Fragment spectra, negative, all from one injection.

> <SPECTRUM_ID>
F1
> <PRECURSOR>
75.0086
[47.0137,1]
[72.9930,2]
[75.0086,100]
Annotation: Composition C2H3O3-; not identified further. This scan alone may not settle the call. It comes off at 184 s. CE 30.

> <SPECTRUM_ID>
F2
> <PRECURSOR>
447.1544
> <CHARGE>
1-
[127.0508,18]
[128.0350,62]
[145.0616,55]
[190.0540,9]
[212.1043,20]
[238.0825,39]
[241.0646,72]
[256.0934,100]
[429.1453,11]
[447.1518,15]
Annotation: No confident match or formula. It comes off at 184 s. CE 30.

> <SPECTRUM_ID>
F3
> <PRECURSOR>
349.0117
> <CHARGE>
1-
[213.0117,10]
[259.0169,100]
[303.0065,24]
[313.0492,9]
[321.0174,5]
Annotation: Probably not a sample metabolite as such: iron adduct ion, FeC13H13N2O6-. Estimated probability 0.55. It comes off at 185 s. CE 30.

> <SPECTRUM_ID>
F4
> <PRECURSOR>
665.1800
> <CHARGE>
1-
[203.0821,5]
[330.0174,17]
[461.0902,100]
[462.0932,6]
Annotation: Candidate ion formulas, none certain: C22H38N2O19P-, score 0.12. It comes off at 185 s. CE 30.

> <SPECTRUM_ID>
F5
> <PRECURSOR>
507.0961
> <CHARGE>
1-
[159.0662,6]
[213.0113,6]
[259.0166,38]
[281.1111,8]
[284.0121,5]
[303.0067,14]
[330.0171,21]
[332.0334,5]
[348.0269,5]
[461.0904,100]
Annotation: Precursor loses CH2O2 to 461.0904. It comes off at 185 s. CE 30.

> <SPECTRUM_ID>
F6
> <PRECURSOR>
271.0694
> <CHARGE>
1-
[116.0502,4] C8H6N- loss of C4H6NNaO4
[159.0924,4] C10H11N2- loss of C2HNaO4
[203.0822,100] C11H11N2O2- loss of CHNaO2
[225.0639,26] C11H10N2NaO2- loss of CH2O2
Annotation: Tentative composition C12H12N2NaO4-. This ion alone may not settle the call. Estimated probability 0.90. It comes off at 185 s. CE 30.

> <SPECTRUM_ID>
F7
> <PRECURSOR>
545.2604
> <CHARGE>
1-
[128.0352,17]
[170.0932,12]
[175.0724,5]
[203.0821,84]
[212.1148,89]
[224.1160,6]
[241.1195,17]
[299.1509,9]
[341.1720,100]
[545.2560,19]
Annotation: Unassigned. It comes off at 185 s. CE 30.

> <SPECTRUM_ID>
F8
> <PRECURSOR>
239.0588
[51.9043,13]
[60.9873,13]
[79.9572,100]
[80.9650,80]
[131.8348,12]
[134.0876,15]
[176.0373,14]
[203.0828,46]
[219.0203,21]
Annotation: Composition C11H12ClN2O2-; not identified further. This ion alone may not settle the call. Much of the strong signal is not assigned to this ion. It comes off at 185 s. CE 30.

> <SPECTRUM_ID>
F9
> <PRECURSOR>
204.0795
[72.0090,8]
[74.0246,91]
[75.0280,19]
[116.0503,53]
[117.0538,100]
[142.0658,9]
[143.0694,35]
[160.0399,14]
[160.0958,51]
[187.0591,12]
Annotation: No confident match or formula. The spectrum may be mixed. It comes off at 186 s. CE 30.

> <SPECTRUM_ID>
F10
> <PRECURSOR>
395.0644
[61.9883,3]
[96.9599,25] HO4S-
[138.9707,2] C2H3O5S-
[145.9312,1]
[180.9805,1] C4H5O6S-
[241.0019,22] C6H9O8S- loss of C8H10O3
[296.9330,1]
[377.1956,3]
[395.0640,100] C14H19O11S- (precursor)
Annotation: Tentative composition C14H19O11S-. Estimated probability 0.85. It comes off at 186 s. CE 30.

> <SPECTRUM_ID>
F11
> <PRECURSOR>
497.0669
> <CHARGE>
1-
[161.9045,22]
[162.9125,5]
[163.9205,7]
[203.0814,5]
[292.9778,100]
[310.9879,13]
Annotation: Reads as inorganic or metal-containing ion. Estimated probability 0.80. It comes off at 186 s. CE 30.

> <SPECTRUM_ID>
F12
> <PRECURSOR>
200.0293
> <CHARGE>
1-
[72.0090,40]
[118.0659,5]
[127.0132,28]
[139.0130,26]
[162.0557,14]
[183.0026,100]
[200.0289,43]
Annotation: Composition C9H9ClNO2-; not identified further. The selected precursor is its M+2 isotope peak. It comes off at 187 s. CE 30.

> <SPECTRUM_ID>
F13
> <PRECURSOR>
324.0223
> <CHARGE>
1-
[219.9874,2]
[231.0214,2] C9H5N5OS-•
[259.0163,2]
[263.0028,8]
[281.0160,2] C10H9N4O2S2- loss of HNCO
[288.1556,2]
[290.9887,3]
[306.0116,20] C11H8N5O2S2- loss of H2O
[308.9988,1]
[324.0217,100] C11H10N5O3S2- (precursor)
Annotation: Likely Urothion, CSc1c(C(O)CO)sc2nc3nc(N)[nH]c(=O)c3nc12 (C11H11N5O3S2, [M-H]-). Estimated probability 0.71. It comes off at 187 s. CE 30.
Candidates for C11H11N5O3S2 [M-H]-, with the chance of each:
- Urothion, CSc1c(C(O)CO)sc2nc3nc(N)[nH]c(=O)c3nc12: 0.71
- not listed: 0.29

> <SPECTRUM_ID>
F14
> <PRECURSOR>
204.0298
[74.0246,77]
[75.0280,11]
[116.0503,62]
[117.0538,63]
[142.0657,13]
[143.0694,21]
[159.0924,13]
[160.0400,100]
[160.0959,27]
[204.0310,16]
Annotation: C10H6NO4-; most likely C10H7NO4 as [M-H]-. No structure assigned. The spectrum may be mixed. It comes off at 187 s. CE 30.

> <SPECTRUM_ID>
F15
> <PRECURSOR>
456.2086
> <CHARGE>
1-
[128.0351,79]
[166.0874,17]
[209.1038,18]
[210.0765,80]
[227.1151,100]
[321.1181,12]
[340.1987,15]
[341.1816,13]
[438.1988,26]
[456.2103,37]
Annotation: Precursor loses H2O to 438.1988. It comes off at 187 s. CE 30.

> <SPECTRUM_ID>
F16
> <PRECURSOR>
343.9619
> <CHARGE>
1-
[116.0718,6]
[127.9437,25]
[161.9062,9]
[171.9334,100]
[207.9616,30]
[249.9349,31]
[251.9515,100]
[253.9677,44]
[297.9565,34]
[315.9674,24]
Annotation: Reads as inorganic or metal-containing ion. Estimated probability 0.80. It comes off at 188 s. CE 30.

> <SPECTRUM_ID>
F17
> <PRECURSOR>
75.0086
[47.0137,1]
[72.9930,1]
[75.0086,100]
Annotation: Composition C2H3O3-; not identified further. This scan alone may not settle the call. It comes off at 188 s. CE 30.

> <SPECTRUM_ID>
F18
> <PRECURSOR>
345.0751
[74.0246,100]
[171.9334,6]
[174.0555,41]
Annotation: Candidate ion formulas, none certain: C13H17N2O7S-, score 0.81; C15H14N4O4P-, score 0.11. If right, neutral C13H18N2O7S, [M-H]-. Under C13H17N2O7S-: main product ions: 174.0555 C10H8NO2-, 74.0246 C2H4NO2-. It comes off at 188 s. CE 30.

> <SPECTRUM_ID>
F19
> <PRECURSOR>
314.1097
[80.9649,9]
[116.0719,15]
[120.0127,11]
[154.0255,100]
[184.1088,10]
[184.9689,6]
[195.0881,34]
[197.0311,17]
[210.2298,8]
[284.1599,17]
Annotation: No annotation. It comes off at 188 s. CE 30.

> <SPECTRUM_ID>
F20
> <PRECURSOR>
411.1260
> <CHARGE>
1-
[74.0247,11] C2H4NO2- glycinate
[96.9599,6]
[100.0037,60] C3H2NO3-
[100.0402,7] C4H6NO2-
[118.0508,100] C4H8NO3-
[144.0300,54] C5H6NO4-
[160.0259,4]
Annotation: Likely N6-Threonylcarbamoyladenosine, CC(O)C(NC(=O)Nc1ncnc2c1ncn2C1OC(CO)C(O)C1O)C(=O)O (C15H20N6O8, [M-H]-). Estimated probability 0.86. It comes off at 189 s. CE 30.
Candidates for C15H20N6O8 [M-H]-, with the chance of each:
- N6-Threonylcarbamoyladenosine, CC(O)C(NC(=O)Nc1ncnc2c1ncn2C1OC(CO)C(O)C1O)C(=O)O: 0.86
- not listed: 0.14

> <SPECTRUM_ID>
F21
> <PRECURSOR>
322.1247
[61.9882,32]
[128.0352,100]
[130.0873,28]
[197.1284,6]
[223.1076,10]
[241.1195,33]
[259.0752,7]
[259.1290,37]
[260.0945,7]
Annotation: Not annotated. It comes off at 189 s. CE 30.

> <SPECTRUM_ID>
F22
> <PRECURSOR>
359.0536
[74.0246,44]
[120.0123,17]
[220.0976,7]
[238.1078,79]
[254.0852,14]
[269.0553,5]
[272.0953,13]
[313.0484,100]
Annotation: Precursor loses CH2O2 to 313.0484. The spectrum may be mixed. It comes off at 189 s. CE 30.

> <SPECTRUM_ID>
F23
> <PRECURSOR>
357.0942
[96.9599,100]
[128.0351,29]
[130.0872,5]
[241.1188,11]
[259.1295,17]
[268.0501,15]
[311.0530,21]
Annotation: Candidate ion formulas, none certain: C15H21N2O4S2-, score 0.36. The spectrum may be mixed. It comes off at 190 s. CE 30.

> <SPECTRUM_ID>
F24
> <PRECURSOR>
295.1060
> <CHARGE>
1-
[80.9651,22]
[128.0351,100] C5H6NO3- loss of C6H14ClNO2
[129.1035,7] C6H13N2O- loss of C5H7ClO4
[130.0872,27] C6H12NO2- loss of C5H8ClNO3
[195.1023,17] C11H15O3- loss of H5ClN2O2
[213.1128,9] C11H17O4- loss of H3ClN2O
[223.1083,9] C11H15N2O3- loss of H5ClO2
[241.1188,36] C11H17N2O4- loss of H3ClO
[259.0768,7]
[259.1297,44] C11H19N2O5- loss of HCl
Annotation: [M+Cl]- of C11H20N2O5; a weak lead is gamma-Glutamylleucine, CC(C)CC(NC(=O)CCC(N)C(=O)O)C(=O)O or something close to it. Estimated probability 0.70. It comes off at 190 s. CE 30.
Candidates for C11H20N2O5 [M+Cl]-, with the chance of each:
- gamma-Glutamylleucine, CC(C)CC(NC(=O)CCC(N)C(=O)O)C(=O)O: 0.44
- gamma-Glu-Ile, CCC(C)C(NC(=O)CCC(N)C(=O)O)C(=O)O: 0.11
- 2-[[(4S)-4-amino-4-carboxybutanoyl]amino]hexanoic acid, CCCCC(NC(=O)CCC(N)C(=O)O)C(=O)O: 0.04
- Leu-Glu, CC(C)CC(N)C(=O)NC(CCC(=O)O)C(=O)O: 0.04
- Glu-Leu, CC(C)CC(NC(=O)C(N)CCC(=O)O)C(=O)O: 0.04
- not listed: 0.33

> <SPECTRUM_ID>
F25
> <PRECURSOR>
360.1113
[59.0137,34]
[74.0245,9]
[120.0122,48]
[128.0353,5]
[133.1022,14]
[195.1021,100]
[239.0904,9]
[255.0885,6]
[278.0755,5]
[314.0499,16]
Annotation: Unassigned. It comes off at 191 s. CE 30.

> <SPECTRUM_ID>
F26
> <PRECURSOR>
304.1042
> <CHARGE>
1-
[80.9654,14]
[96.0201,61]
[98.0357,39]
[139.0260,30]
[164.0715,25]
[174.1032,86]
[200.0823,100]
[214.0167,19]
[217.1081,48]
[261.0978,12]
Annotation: Precursor loses HNCO to 261.0978. It comes off at 191 s. CE 30.

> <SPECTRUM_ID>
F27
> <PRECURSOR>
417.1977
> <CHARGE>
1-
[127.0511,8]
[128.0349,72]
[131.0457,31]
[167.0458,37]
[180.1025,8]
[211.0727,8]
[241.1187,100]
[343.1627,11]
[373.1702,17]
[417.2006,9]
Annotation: Unassigned. It comes off at 192 s. CE 30.

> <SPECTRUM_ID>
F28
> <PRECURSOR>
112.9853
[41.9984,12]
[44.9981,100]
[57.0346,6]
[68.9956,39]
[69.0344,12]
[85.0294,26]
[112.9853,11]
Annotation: C2F3O2-; most likely C2HF3O2 as [M-H]-. No structure assigned. Much of the strong signal is not assigned to this ion. It comes off at 192 s. CE 30.

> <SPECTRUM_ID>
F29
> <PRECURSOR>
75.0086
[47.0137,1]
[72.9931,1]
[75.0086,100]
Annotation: Composition C2H3O3-; not identified further. This scan alone may not settle the call. It comes off at 192 s. CE 30.

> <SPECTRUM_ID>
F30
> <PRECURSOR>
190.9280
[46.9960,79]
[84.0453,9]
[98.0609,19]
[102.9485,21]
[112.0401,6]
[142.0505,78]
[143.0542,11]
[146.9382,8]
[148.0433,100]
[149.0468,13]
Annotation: Reads as inorganic or metal-containing ion. This scan alone may not settle the call. Estimated probability 0.78. The spectrum may be mixed. It comes off at 193 s. CE 30.

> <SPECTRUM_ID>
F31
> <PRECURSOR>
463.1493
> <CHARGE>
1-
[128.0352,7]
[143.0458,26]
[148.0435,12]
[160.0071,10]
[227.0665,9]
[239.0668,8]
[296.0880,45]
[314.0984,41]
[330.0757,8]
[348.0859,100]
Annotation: Candidate ion formulas, none certain: C17H27N4O9S-, score 0.77. If right, neutral C17H28N4O9S, [M-H]-. Under C17H27N4O9S-: fragments: 348.0859 C12H18N3O7S-, 330.0757 C12H16N3O6S-, 314.0984 C12H16N3O7-, 296.0880 C12H14N3O6-, 239.0668 C10H11N2O5-, 227.0665 C9H11N2O5-, 160.0071 C5H6NO3S-, 148.0435 C5H10NO2S-, 143.0458 C5H7N2O3-, 128.0352 C5H6NO3-. It comes off at 193 s. CE 30.

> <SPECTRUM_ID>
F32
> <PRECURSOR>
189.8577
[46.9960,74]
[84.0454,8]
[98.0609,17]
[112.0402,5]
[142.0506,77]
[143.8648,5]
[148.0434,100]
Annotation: Reads as inorganic or metal-containing ion. This scan alone may not settle the call. Estimated probability 0.78. The spectrum may be mixed. It comes off at 193 s. CE 30.

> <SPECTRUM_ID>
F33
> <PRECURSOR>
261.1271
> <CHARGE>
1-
[74.0247,3] C2H4NO2- loss of C9H17NOS
[116.0351,3] C4H6NO3- loss of C7H15NS
[148.0434,20] C5H10NO2S- loss of C6H11NO
[155.1187,4] C8H15N2O- loss of C3H6O2S
[169.1342,22] C9H17N2O- loss of C2H4O2S
[181.0500,16]
[213.1239,56] C10H17N2O3- loss of CH4S
[213.1496,3]
[217.1380,10] C10H21N2OS- loss of CO2
[261.1271,100] C11H21N2O3S- (precursor)
Annotation: [M-H]- of C11H22N2O3S; a weak lead is Leu-met, CSCCC(NC(=O)C(N)CC(C)C)C(=O)O or something close to it. Estimated probability 0.52. It comes off at 193 s. CE 30.
Candidates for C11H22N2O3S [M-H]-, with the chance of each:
- H-Ile-Met-OH, CCC(C)C(N)C(=O)NC(CCSC)C(=O)O: 0.18
- Leu-met, CSCCC(NC(=O)C(N)CC(C)C)C(=O)O: 0.18
- not listed: 0.64

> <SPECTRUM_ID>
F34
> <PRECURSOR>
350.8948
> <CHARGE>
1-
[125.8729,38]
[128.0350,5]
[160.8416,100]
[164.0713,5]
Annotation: Reads as inorganic or metal-containing ion. Estimated probability 0.80. It comes off at 193 s. CE 30.

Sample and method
Species: Mus musculus
Acquired on: Thermo Orbitrap Exploris 120
Sample: time: 8 weeks; dose: 12 mg/kg; material: ileal contents; treatment: sodium fluoride (gavage); extract: 80% methanol-water; strain: C57BL/6J
Study: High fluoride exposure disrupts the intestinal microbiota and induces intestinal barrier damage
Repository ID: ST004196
